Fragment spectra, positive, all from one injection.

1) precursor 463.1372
109.0286 9 C6H5O2+
163.0386 16 C9H7O3+
175.0386 7 C10H7O3+
185.0960 6 C13H13O+
189.0178 58
191.0331 11
207.0281 22
209.0957 17 C15H13O+
211.1110 10
213.0539 13
213.0903 20
227.1070 13 C15H15O2+
229.0492 8 C13H9O4+
229.1216 41 C15H17O2+
237.0902 24
253.0856 6 C16H13O3+
255.1005 16
349.0699 7 C20H13O6+
353.1162 7 C24H17O3+
371.1262 16
377.0651 43 C21H13O7+ loss of C5H10O
399.1213 36
417.1330 20 C25H21O6+ loss of CH2O2
435.1427 100 C25H23O7+ loss of CO
463.1378 40 C26H23O8+ precursor
Call: Tentative composition C26H23O8+. It comes off at 4.2 min.

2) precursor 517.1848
69.0705 8 C5H9+
147.0440 3 C9H7O2+
147.0803 7 C10H11O+
171.0808 3 C12H11O+
173.0592 3 C11H9O2+
175.0750 3 C11H11O2+
181.1010 3 C14H13+
185.0598 3 C12H9O2+
185.0961 6 C13H13O+
187.0751 6 C12H11O2+
201.0536 5
209.0963 8 C15H13O+
211.1113 3 C15H15O+
213.0547 10 C13H9O3+
213.0902 20
217.0853 13 C13H13O3+
227.1067 9 C15H15O2+
229.1218 15 C15H17O2+
237.0911 12 C16H13O2+
239.1061 6 C16H15O2+
243.0645 60 C14H11O4+
255.1008 17 C16H15O3+
261.0760 8 C14H13O5+
279.1014 5 C18H15O3+
333.0766 5 C20H13O5+
349.0723 6 C20H13O6+
350.0787 8 C20H14O6+•
351.0856 7 C20H15O6+
387.1223 3 C24H19O5+
418.1385 12
431.1118 12 C25H19O7+ loss of C5H10O
449.1199 5
453.1680 8
471.1791 16 C29H27O6+ loss of CH2O2
489.1888 35
517.1848 100 C30H29O8+ precursor
Call: C30H29O8+; most likely C30H28O8 as [M+H]+. No structure assigned. It comes off at 4.2 min.
Chance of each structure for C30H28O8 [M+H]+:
0.11 C=C(C)C1Cc2c(oc3c(CC=C(C)C)c4c(c(O)c3c2=O)C=CC(C)(C)O4)C23OC12C(=O)C(O)=CC3=O
0.89 something else

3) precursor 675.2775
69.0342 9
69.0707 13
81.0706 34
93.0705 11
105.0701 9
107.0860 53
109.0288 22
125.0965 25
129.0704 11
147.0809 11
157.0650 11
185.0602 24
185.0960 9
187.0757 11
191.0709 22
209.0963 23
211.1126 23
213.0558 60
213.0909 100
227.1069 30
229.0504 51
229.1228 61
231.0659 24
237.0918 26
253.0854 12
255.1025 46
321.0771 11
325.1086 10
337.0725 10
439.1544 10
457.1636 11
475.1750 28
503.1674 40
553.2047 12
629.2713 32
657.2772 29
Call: Neutral losses: CH2O2 to 629.2713. Small ions: 129.0704 C10H9+, 125.0965 C8H13O+, 109.0288 C6H5O2+, 107.0860 C8H11+, 105.0701 C8H9+, 93.0705 C7H9+, 81.0706 C6H9+, 69.0707 C5H9+, 69.0342 C4H5O+. Ranked ion formulas (unconfirmed): C31H48O14P+ 0.17; C33H43N2O13+ 0.15; C36H44NaO11+ 0.08. It comes off at 4.2 min.

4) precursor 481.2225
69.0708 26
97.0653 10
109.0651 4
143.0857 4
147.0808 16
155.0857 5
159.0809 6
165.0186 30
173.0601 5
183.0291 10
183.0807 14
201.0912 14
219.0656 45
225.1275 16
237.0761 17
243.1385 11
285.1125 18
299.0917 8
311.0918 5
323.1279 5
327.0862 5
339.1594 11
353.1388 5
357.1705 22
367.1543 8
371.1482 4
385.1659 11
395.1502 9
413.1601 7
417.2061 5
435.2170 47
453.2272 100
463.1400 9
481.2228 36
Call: Neutral losses: CO to 453.2272, CH2O2 to 435.2170. Ranked ion formulas (unconfirmed): C28H33O7+ 0.83; C20H37N2O9S+ 0.11. If C28H33O7+: assigned ions: 453.2272 C27H33O6+, 435.2170 C27H31O5+, 417.2061 C27H29O4+, 413.1601 C23H25O7+, 395.1502 C23H23O6+, 385.1659 C22H25O6+, 371.1482 C21H23O6+, 367.1543 C22H23O5+, 357.1705 C21H25O5+, 353.1388 C21H21O5+, 339.1594 C21H23O4+, 327.0862 C18H15O6+, 323.1279 C20H19O4+, 311.0918 C18H15O5+, 299.0917 C17H15O5+, 285.1125 C17H17O4+, 243.1385 C16H19O2+, 237.0761 C12H13O5+, 225.1275 C16H17O+, 219.0656 C12H11O4+, 201.0912 C13H13O2+, 183.0807 C13H11O+, 183.0291 C8H7O5+, 173.0601 C11H9O2+, 165.0186 C8H5O4+, 159.0809 C11H11O+, 155.0857 C12H11+, 147.0808 C10H11O+, 143.0857 C11H11+, 109.0651 C7H9O+, 97.0653 C6H9O+, 69.0708 C5H9+. It comes off at 4.2 min.

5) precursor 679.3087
69.0705 5 C5H9+
93.0702 5 C7H9+
107.0857 15 C8H11+
109.0284 6 C6H5O2+
109.1015 30 C8H13+
125.0959 11 C8H13O+
127.1114 12 C8H15O+
147.0800 6 C10H11O+
151.0382 6
187.0757 6 C12H11O2+
205.0864 9 C12H13O3+
211.1115 11 C15H15O+
213.0540 18 C13H9O3+
213.0903 30 C14H13O2+
223.0967 16 C12H15O4+
227.1068 13 C15H15O2+
229.1219 41 C15H17O2+
231.0651 22 C13H11O4+
237.0909 19 C16H13O2+
239.1064 6 C16H15O2+
249.0749 21
255.1010 27 C16H15O3+
419.1117 10 C24H19O7+
441.1670 11
459.1807 11 C28H27O6+
461.1947 15 C28H29O6+
477.1879 22
489.1903 13 C29H29O7+
495.2029 25 C28H31O8+
505.1873 9 C29H29O8+
523.1946 100 C29H31O9+
575.2283 12 C33H35O9+
633.3030 9
643.2867 27
661.3005 43 C38H45O10+ loss of H2O
679.3088 61 C38H47O11+ precursor
Call: C38H47O11+; most likely C38H46O11 as [M+H]+. No structure assigned. It comes off at 4.3 min.
Chance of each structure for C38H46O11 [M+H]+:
0.19 CC(=CCC12OC(C)(C)C3CC(C=C4C(=O)c5c(O)c6c(c(CC(O)C(C)(C)O)c5OC431)OC(C)(CC=CC(C)(C)O)C=C6)C2=O)OC=O
0.81 something else

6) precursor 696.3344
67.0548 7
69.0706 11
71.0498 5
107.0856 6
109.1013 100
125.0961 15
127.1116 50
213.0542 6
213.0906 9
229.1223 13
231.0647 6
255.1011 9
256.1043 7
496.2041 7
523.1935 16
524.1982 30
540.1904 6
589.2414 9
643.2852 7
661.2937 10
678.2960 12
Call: Small ions: 109.1013 C8H13+, 107.0856 C8H11+, 71.0498 C4H7O+, 69.0706 C5H9+, 67.0548 C5H7+. Ranked ion formulas (unconfirmed): C45H46NO6+ 0.10. It comes off at 4.3 min.

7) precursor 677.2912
69.0705 8 C5H9+
85.0289 13 C4H5O2+
85.0654 9 C5H9O+
107.0858 15 C8H11+
109.0286 13 C6H5O2+
109.1011 20 C8H13+
125.0962 14 C8H13O+
127.0390 8 C6H7O3+
127.1120 9 C8H15O+
147.0800 5 C10H11O+
173.0593 5 C11H9O2+
185.0598 8 C12H9O2+
199.0744 7
211.1120 8 C15H15O+
213.0551 22 C13H9O3+
213.0901 33
227.1066 16 C15H15O2+
229.1213 28
231.0646 22 C13H11O4+
237.0909 10 C16H13O2+
243.0655 20 C14H11O4+
245.1178 8 C15H17O3+
255.1008 27 C16H15O3+
321.0747 9 C19H13O5+
349.1418 5
351.0872 9 C20H15O6+
419.1099 11
459.1830 9 C28H27O6+
477.1905 8 C28H29O7+
505.1862 11 C29H29O8+
523.1962 12 C29H31O9+
573.2143 5 C33H33O9+
631.2906 5 C37H43O9+ loss of CH2O2
641.2724 9 C38H41O9+ loss of 2 H2O
659.2809 24
677.2944 100 C38H45O11+ precursor
Call: C38H45O11+; most likely C38H44O11 as [M+H]+. No structure assigned. It comes off at 4.3 min.

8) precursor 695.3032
85.0656 16 C5H9O+
107.0860 21 C8H11+
109.0289 17 C6H5O2+
109.1017 15 C8H13+
133.1015 13 C10H13+
147.0807 18 C10H11O+
173.0598 16 C11H9O2+
185.0598 22 C12H9O2+
185.0964 22 C13H13O+
187.0764 17 C12H11O2+
205.0865 17 C12H13O3+
209.0957 15 C15H13O+
213.0556 50 C13H9O3+
213.0911 95 C14H13O2+
227.1074 32 C15H15O2+
229.1222 71 C15H17O2+
231.0653 46 C13H11O4+
237.0907 33 C16H13O2+
249.0757 20 C13H13O5+
255.1018 61 C16H15O3+
351.1600 14 C22H23O4+
419.1144 12 C24H19O7+
441.1699 17 C28H25O5+
459.1807 34 C28H27O6+
477.1919 40 C28H29O7+
495.2003 17 C28H31O8+
505.1855 89 C29H29O8+
523.1967 100 C29H31O9+
539.1962 14
557.2156 16
597.2846 16 C37H41O7+ loss of CH6O5
625.2802 41
643.2900 60
659.2833 49 C38H43O10+ loss of 2 H2O
677.3010 34 C38H45O11+ loss of H2O
695.3118 24 C38H47O12+ precursor
Call: Tentative composition C38H47O12+. Another ion of the same compound would help confirm this. It comes off at 4.3 min.

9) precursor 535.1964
69.0707 8 C5H9+
213.0547 8 C13H9O3+
213.0908 14 C14H13O2+
229.1220 5 C15H17O2+
243.0659 7 C14H11O4+
255.1018 8 C16H15O3+
261.0753 18 C14H13O5+
321.0756 5 C19H13O5+
333.0760 4 C20H13O5+
339.0872 5 C19H15O6+
353.0649 12 C19H13O7+
357.1117 7 C23H17O4+
365.0628 8
368.0886 4
369.0968 8 C20H17O7+
375.1230 9 C23H19O5+
393.1349 11 C23H21O6+
403.1192 10 C24H19O6+
405.1337 46 C24H21O6+
407.1498 4 C24H23O6+
421.1282 38 C24H21O7+
436.1520 14 C25H24O7+•
449.1231 100 C25H21O8+ loss of C5H10O
467.1341 6 C25H23O9+ loss of C5H8
471.1804 5 C29H27O6+ loss of CH2O2 + H2O
489.1918 8 C29H29O7+ loss of CH2O2
499.1772 6 C30H27O7+ loss of 2 H2O
507.2018 11 C29H31O8+ loss of CO
517.1839 6
535.1967 22 C30H31O9+ precursor
Call: Tentative composition C30H31O9+. It comes off at 4.3 min.

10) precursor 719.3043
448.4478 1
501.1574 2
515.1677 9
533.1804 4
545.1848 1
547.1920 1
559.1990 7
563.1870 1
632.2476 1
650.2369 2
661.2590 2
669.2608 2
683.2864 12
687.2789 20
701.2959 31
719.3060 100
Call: Neutral losses: H2O to 701.2959, CH4O to 687.2789, 2 H2O to 683.2864. Ranked ion formulas (unconfirmed): C39H44N4NaO8+ 0.13. It comes off at 4.4 min.

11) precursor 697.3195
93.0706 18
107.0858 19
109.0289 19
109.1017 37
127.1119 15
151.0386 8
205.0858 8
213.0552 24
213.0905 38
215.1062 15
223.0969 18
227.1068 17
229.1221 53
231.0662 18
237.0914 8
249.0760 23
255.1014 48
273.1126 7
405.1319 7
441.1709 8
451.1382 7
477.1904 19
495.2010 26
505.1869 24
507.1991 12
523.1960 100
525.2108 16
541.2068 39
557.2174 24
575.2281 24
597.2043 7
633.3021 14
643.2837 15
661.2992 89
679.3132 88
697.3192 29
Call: Neutral losses: H2O to 679.3132, 2 H2O to 661.2992, CH2O2 + H2O to 633.3021. Small ions: 109.1017 C8H13+, 109.0289 C6H5O2+, 107.0858 C8H11+, 93.0706 C7H9+. Ranked ion formulas (unconfirmed): C36H50NaO12+ 0.19. It comes off at 4.4 min.

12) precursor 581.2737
69.0707 24 C5H9+
95.0500 13 C6H7O+
133.0287 7 C8H5O2+
147.0807 21 C10H11O+
177.0183 14 C9H5O4+
183.0807 16 C13H11O+
189.0191 17
195.0293 18 C9H7O5+
201.0918 26 C13H13O2+
207.0287 20 C10H7O5+
215.1437 16 C15H19O+
217.1593 14 C15H21O+
225.1283 23 C16H17O+
231.0653 21 C13H11O4+
243.0654 7 C14H11O4+
243.1379 29 C16H19O2+
249.0758 8 C13H13O5+
253.0501 8 C15H9O4+
261.0755 27 C14H13O5+
269.0442 21 C15H9O5+
279.0865 23 C14H15O6+
281.0443 33 C16H9O5+
285.0405 8 C15H9O6+
297.1129 16 C18H17O4+
303.1245 14 C17H19O5+
305.0816 8 C19H13O4+
323.0919 27 C19H15O5+
369.1706 39 C22H25O5+
379.1542 8 C23H23O5+
423.2182 7 C26H31O5+
465.2281 45 C28H33O6+
477.2286 43 C29H33O6+
493.2221 17 C29H33O7+ loss of C4H8O2
519.2753 34 C32H39O6+ loss of CH2O3
553.2807 100 C32H41O8+ loss of CO
581.2771 50 C33H41O9+ precursor
Call: Tentative composition C33H41O9+. It comes off at 4.5 min.

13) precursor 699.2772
109.0287 2 C6H5O2+
109.1018 2 C8H13+
231.0669 2 C13H11O4+
307.0213 2 C15H8NaO6+
359.0522 2 C19H12NaO6+
363.7310 1
373.0699 2
375.0495 2
377.0627 1
378.8923 3
378.9326 2
389.0624 8 C20H14NaO7+
390.0724 2
455.1088 2 C25H20NaO7+
459.1416 6 C25H24NaO7+
477.1169 2
508.2056 4 C27H33NaO8+•
513.1513 2 C28H26NaO8+
515.1321 5
525.2049 5 C36H29O4+
526.2160 11
527.1691 7
528.1757 1 C29H29NaO8+•
529.1492 2
531.1596 5
541.1842 12
543.2111 1
547.1590 2
611.2254 4 C34H36NaO9+ loss of C4H8O2
612.2313 3 C34H37NaO9+•
623.2309 1
648.3314 2
663.2916 2
667.2532 10 C37H40NaO10+ loss of CH4O
681.2585 8
699.2759 100 C38H44NaO11+ precursor
Call: Tentative composition C38H44NaO11+. It comes off at 4.5 min.

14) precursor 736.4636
69.0345 5 C4H5O+
85.0292 10 C4H5O2+
95.0863 13 C7H11+
97.0291 15 C5H5O2+
107.0860 9 C8H11+
109.1018 13 C8H13+
111.0809 5 C7H11O+
119.0860 12 C9H11+
121.1017 12 C9H13+
123.1171 6 C9H15+
127.0394 5 C6H7O3+
133.1014 14 C10H13+
135.1173 9 C10H15+
145.0498 14 C6H9O4+
147.1171 10 C11H15+
149.1327 10 C11H17+
161.1332 6 C12H17+
163.1483 10 C12H19+
175.1485 12 C13H19+
177.1641 22 C13H21+
187.1487 7 C14H19+
189.1641 25 C14H21+
191.1793 7 C14H23+
201.1641 21 C15H21+
203.1799 66 C15H23+
205.0711 10 C8H13O6+
205.1591 37 C14H21O+
215.1792 8 C16H23+
221.1912 6 C15H25O+
249.1853 9 C16H25O2+
391.3365 5 C29H43+
409.3471 100 C29H45O+
425.3418 5 C29H45O2+
437.3419 29 C30H45O2+
455.3529 31 C30H47O3+
515.3720 9 C32H51O5+
Call: Tentative composition C40H66NO11+. It comes off at 4.5 min.
Chance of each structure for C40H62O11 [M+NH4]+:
0.19 CC1(C)CCC2(C(=O)OC3OC(CO)C(O)C(O)C3O)CCC3(C)C(=CCC4C5(C)CCC(OC(=O)CCC(=O)O)C(C)(C)C5CCC43C)C2C1
0.81 something else

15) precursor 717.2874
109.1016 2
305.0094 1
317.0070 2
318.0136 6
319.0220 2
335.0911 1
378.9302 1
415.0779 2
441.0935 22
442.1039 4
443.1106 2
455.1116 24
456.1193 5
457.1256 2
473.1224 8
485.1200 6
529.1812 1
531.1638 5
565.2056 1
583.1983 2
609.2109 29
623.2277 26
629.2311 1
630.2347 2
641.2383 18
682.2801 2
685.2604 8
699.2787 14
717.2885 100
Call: Neutral losses: H2O to 699.2787, CH4O to 685.2604. Ranked ion formulas (unconfirmed): C38H46NaO12+ 0.70. Top candidate: [M+Na]+ of C38H46O12. If C38H46NaO12+: peaks explained: 699.2787 C38H44NaO11+, 685.2604 C37H42NaO11+, 583.1983 C32H32NaO9+, 485.1200 C26H22NaO8+, 457.1256 C25H22NaO7+, 455.1116 C25H20NaO7+, 443.1106 C24H20NaO7+, 441.0935 C24H18NaO7+, 415.0779 C22H16NaO7+, 109.1016 C8H13+. It comes off at 4.6 min.

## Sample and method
Species: Garcinia hanburyi
Mass spectrometer: Q Exactive
Run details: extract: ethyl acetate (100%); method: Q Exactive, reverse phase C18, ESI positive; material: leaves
Title: sdiv ecometabolomics toydataset
